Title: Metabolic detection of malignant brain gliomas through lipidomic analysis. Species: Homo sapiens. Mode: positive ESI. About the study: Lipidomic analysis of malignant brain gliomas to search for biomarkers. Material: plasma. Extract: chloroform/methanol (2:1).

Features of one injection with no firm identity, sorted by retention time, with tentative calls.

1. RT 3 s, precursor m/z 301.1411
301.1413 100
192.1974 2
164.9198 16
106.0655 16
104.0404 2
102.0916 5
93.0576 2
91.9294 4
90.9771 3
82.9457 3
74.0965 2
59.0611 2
Small ions: 106.0655 C7H8N+, 74.0965 C4H12N+, 59.0611 C2H7N2+.

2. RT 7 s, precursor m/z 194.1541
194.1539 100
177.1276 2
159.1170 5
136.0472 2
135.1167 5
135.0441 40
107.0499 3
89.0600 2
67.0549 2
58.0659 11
Ion C12H20NO+, likely [M+H]+ of C12H19NO; structure open.

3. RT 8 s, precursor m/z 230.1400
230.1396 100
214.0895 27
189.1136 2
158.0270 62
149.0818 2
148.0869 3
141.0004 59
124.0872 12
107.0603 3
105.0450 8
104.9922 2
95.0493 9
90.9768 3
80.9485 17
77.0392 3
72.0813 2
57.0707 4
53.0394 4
Best ion formula, uncertain: C12H16N5+. This spectrum alone may not be enough to confirm it. Much of the strong signal is not assigned to this ion.

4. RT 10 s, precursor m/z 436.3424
279.1588 5 C16H23O4+ (loss of C10H23N)
167.0338 17 C8H7O4+
150.0266 5
149.0233 100 C8H5O3+
71.0862 17 C5H11+
57.0707 8 C4H9+
Ion C26H46NO4+, likely [M+NH4]+ of C26H42O4; structure open. Class: Benzene and substituted derivatives.
Structure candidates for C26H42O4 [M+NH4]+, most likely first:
  11% Dinonyl phthalate, CCCCCCCCCOC(=O)c1ccccc1C(=O)OCCCCCCCCC
  5% Octyl decyl phthalate, CCCCCCCCCCOC(=O)c1ccccc1C(=O)OCCCCCCCC
  4% 1-O-heptyl 2-O-undecyl benzene-1,2-dicarboxylate, CCCCCCCCCCCOC(=O)c1ccccc1C(=O)OCCCCCCC
  3% bis(2-ethylheptyl) benzene-1,2-dicarboxylate, CCCCCC(CC)COC(=O)c1ccccc1C(=O)OCC(CC)CCCCC
  77% not listed

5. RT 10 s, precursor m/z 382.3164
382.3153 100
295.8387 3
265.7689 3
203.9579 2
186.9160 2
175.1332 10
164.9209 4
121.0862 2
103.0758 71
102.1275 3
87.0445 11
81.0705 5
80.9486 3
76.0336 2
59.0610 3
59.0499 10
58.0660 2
Small ions: 87.0445 C4H7O2+, 81.0705 C6H9+, 59.0499 C3H7O+.

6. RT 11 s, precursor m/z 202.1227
202.1225 100 precursor
175.0948 3
174.0912 43 C11H12NO+ (loss of C2H4)
173.0835 2
[M+H]+ of C13H15NO; best candidate, uncertain: 6-ethoxy-2,4-dimethylquinoline, CCOc1ccc2nc(C)cc(C)c2c1.
Structure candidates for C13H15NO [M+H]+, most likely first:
  67% 6-ethoxy-2,4-dimethylquinoline, CCOc1ccc2nc(C)cc(C)c2c1
  33% not listed

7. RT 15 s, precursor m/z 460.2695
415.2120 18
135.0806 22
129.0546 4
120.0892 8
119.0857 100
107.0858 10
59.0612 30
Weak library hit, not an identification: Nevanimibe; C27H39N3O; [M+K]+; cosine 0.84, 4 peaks. Ranked ion formulas (unconfirmed): C27H34N5O2+ 0.13. Neutral losses: C2H7N to 415.2120. Small ions: 119.0857 C9H11+, 107.0858 C8H11+, 59.0612 C2H7N2+.

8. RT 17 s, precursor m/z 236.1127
219.0479 11
194.1541 5
177.0544 3
159.0651 100 C7H11O4+ (loss of C2H7NO2)
113.0600 13 C6H9O2+ (loss of C3H9NO4)
104.0708 8
57.0343 4 C3H5O+ (loss of C6H13NO5)
[M+NH4]+ of C9H14O6; probably triacetin, CC(=O)OCC(COC(C)=O)OC(C)=O or a near isomer.
Structure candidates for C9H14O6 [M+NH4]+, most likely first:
  42% triacetin, CC(=O)OCC(COC(C)=O)OC(C)=O
  4% 1,1-diacetyloxypropan-2-yl acetate, CC(=O)OC(C)C(OC(C)=O)OC(C)=O
  54% not listed

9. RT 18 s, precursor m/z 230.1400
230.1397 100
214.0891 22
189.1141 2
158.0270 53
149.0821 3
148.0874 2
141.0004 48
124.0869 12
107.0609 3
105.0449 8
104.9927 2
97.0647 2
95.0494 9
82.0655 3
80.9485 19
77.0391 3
Best ion formula, uncertain: C12H16N5+. This spectrum alone may not be enough to confirm it. Much of the strong signal is not assigned to this ion.

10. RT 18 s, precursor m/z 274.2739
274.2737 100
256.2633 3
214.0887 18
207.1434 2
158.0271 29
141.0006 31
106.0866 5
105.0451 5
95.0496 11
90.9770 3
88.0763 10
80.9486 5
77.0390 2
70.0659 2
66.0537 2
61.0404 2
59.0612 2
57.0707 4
The ion is C16H36NO2+.

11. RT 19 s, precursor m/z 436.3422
279.1585 5 C16H23O4+ (loss of C10H23N)
167.0338 17 C8H7O4+
150.0265 6
149.0233 100 C8H5O3+
71.0862 17 C5H11+
57.0707 7 C4H9+
Ion C26H46NO4+, likely [M+NH4]+ of C26H42O4; structure open. Class: Benzene and substituted derivatives.
Structure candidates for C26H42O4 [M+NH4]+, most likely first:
  11% Dinonyl phthalate, CCCCCCCCCOC(=O)c1ccccc1C(=O)OCCCCCCCCC
  5% Octyl decyl phthalate, CCCCCCCCCCOC(=O)c1ccccc1C(=O)OCCCCCCCC
  4% 1-O-heptyl 2-O-undecyl benzene-1,2-dicarboxylate, CCCCCCCCCCCOC(=O)c1ccccc1C(=O)OCCCCCCC
  3% bis(2-ethylheptyl) benzene-1,2-dicarboxylate, CCCCCC(CC)COC(=O)c1ccccc1C(=O)OCC(CC)CCCCC
  77% not listed

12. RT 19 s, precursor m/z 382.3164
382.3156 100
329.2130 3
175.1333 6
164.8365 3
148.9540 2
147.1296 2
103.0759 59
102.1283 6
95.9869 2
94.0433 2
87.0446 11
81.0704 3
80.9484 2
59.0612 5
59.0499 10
Small ions: 102.1283 C6H16N+, 87.0446 C4H7O2+, 81.0704 C6H9+, 59.0612 C2H7N2+, 59.0499 C3H7O+.

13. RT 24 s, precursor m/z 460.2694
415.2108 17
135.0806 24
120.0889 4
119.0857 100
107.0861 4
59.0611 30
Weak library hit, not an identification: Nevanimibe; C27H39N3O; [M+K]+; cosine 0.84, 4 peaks. Small ions: 119.0857 C9H11+, 59.0611 C2H7N2+.

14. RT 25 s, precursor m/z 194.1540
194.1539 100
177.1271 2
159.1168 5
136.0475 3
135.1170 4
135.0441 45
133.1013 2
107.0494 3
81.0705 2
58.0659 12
Ion C12H20NO+, likely [M+H]+ of C12H19NO; structure open.

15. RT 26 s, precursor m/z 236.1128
219.0481 13
194.1539 6
177.0555 5
160.0694 5
159.0652 100 C7H11O4+ (loss of C2H7NO2)
117.0552 5 C5H9O3+ (loss of C4H9NO3)
113.0606 12 C6H9O2+ (loss of C3H9NO4)
104.0714 10
57.0345 10 C3H5O+ (loss of C6H13NO5)
[M+NH4]+ of C9H14O6; probably triacetin, CC(=O)OCC(COC(C)=O)OC(C)=O or a near isomer.
Structure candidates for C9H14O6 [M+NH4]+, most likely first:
  42% triacetin, CC(=O)OCC(COC(C)=O)OC(C)=O
  4% 1,1-diacetyloxypropan-2-yl acetate, CC(=O)OC(C)C(OC(C)=O)OC(C)=O
  54% not listed

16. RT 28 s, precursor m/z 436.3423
279.1594 5 C16H23O4+ (loss of C10H23N)
167.0338 18 C8H7O4+
150.0269 4
149.0233 100 C8H5O3+
71.0862 19 C5H11+
57.0707 8 C4H9+
Ion C26H46NO4+, likely [M+NH4]+ of C26H42O4; structure open. Class: Benzene and substituted derivatives.
Structure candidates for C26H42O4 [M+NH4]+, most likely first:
  11% Dinonyl phthalate, CCCCCCCCCOC(=O)c1ccccc1C(=O)OCCCCCCCCC
  5% Octyl decyl phthalate, CCCCCCCCCCOC(=O)c1ccccc1C(=O)OCCCCCCCC
  4% 1-O-heptyl 2-O-undecyl benzene-1,2-dicarboxylate, CCCCCCCCCCCOC(=O)c1ccccc1C(=O)OCCCCCCC
  3% bis(2-ethylheptyl) benzene-1,2-dicarboxylate, CCCCCC(CC)COC(=O)c1ccccc1C(=O)OCC(CC)CCCCC
  77% not listed

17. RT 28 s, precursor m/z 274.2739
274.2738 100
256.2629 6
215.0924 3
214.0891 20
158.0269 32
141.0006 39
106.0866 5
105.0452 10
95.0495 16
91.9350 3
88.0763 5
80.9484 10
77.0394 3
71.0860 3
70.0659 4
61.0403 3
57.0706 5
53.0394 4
The ion is C16H36NO2+.

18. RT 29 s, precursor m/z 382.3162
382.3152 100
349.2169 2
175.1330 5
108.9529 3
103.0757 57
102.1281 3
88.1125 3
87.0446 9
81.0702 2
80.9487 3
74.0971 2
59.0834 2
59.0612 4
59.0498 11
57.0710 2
Ranked ion formulas (unconfirmed): C20H40N5O2+ 0.25. Small ions: 102.1281 C6H16N+, 87.0446 C4H7O2+, 59.0612 C2H7N2+, 59.0498 C3H7O+.

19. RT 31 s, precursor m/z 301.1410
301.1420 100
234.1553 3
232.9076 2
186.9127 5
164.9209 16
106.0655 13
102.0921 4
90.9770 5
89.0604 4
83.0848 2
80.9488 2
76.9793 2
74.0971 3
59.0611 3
Small ions: 106.0655 C7H8N+, 102.0921 C5H12NO+, 89.0604 C4H9O2+, 83.0848 C6H11+, 74.0971 C4H12N+, 59.0611 C2H7N2+. Commonly read as 89.0604 (polyethylene glycol unit), though other structures fit.

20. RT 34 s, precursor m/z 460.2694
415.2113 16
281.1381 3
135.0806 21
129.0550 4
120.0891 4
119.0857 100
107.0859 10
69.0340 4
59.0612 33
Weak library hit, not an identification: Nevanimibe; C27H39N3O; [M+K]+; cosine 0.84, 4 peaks. Small ions: 119.0857 C9H11+, 107.0859 C8H11+, 59.0612 C2H7N2+.

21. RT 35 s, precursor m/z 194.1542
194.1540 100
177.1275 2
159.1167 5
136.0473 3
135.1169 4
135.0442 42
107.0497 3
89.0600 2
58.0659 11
Ion C12H20NO+, likely [M+H]+ of C12H19NO; structure open.

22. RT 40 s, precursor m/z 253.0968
253.0970 14 precursor
236.0700 3
211.0945 8
210.0912 79 C14H12NO+ (loss of HNCO)
208.0756 9 C14H10NO+ (loss of CH3NO)
182.0964 23 C13H12N+ (loss of C2HNO2)
181.0846 9
180.0806 100 C13H10N+ (loss of C2H3NO2)
116.1436 19
102.1282 5
74.0971 14
[M+H]+ of C15H12N2O2; best candidate, uncertain: Oxcarbazepine, NC(=O)N1c2ccccc2CC(=O)c2ccccc21. Class: Benzazepines.
Structure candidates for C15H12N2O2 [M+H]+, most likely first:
  60% Oxcarbazepine, NC(=O)N1c2ccccc2CC(=O)c2ccccc21
  19% Carbamazepine-10,11-epoxide, NC(=O)N1c2ccccc2C2OC2c2ccccc21
  21% not listed

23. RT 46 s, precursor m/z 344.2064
344.2075 5 precursor
299.1490 18 C15H23O6+ (loss of C2H7N)
165.0758 57 C6H13O5+ (loss of C11H17NO)
147.0653 19 C6H11O4+ (loss of C11H19NO2)
136.0841 7
135.0806 100 C9H11O+
129.0549 31 C6H9O3+
119.0859 7 C9H11+
111.0444 12 C6H7O2+
107.0858 27 C8H11+
103.0397 4
88.1126 11
87.0451 4 C4H7O2+
85.0290 12 C4H5O2+
83.0498 14 C5H7O+
69.0342 36 C4H5O+
61.0294 4
59.0614 6
Best ion formula, uncertain: C17H30NO6+.

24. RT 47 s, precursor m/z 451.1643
451.1646 100 precursor
433.1538 25 C19H31O7P2+ (loss of H2O)
395.1017 66 C15H25O8P2+ (loss of C4H8)
387.1936 23
377.0914 31 C15H23O7P2+ (loss of C4H10O)
331.1303 90
275.0676 19
254.1020 12
181.0261 12 C5H10O5P+
175.0154 78 C6H8O4P+
165.0311 43 C5H10O4P+
147.0206 15 C5H8O3P+
117.0103 34
88.1126 13
83.0497 49 C5H7O+
74.0971 26
59.0612 49
57.0707 12 C4H9+
Best ion formula, uncertain: C19H33O8P2+.

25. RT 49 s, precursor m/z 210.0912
210.0913 100 precursor
183.1001 2
182.0965 24 C13H12N+ (loss of CO)
181.0881 4 C13H11N+•
180.0807 10 C13H10N+ (loss of CH2O)
167.1538 2
151.1117 2
150.0270 2
149.0233 14
146.0299 1
139.1230 7
128.0195 2
116.1439 3
107.0858 1
102.1285 2
95.0859 1
88.1126 9
72.0814 1
Best ion formula, uncertain: C14H12NO+.
Structure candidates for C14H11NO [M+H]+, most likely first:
  4% 9,10-dihydroacridine-9-carbaldehyde, O=CC1c2ccccc2Nc2ccccc21
  3% 1-Phenyloxindole, O=C1Cc2ccccc2N1c1ccccc1
  3% 4-[(E)-2-pyridin-2-ylethenyl]benzaldehyde, O=Cc1ccc(C=Cc2ccccn2)cc1
  90% not listed
